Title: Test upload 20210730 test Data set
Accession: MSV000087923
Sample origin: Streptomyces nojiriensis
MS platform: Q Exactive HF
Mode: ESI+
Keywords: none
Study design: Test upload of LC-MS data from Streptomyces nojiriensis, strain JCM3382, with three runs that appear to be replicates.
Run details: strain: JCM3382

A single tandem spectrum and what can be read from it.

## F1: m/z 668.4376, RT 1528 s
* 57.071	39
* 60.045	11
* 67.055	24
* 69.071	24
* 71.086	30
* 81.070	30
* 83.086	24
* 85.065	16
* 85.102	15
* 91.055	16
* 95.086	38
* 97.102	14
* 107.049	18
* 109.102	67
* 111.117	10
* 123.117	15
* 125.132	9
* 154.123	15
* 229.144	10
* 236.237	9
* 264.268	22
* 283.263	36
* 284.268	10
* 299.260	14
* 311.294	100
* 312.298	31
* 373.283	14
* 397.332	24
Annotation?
Low-mass fragments fit 154.123 C9H16NO+, 123.117 C9H15+, 111.117 C8H15+, 109.102 C8H13+, 107.049 C7H7O+, 97.102 C7H13+, 95.086 C7H11+, 85.102 C6H13+, 85.065 C5H9O+, 83.086 C6H11+, 81.070 C6H9+.
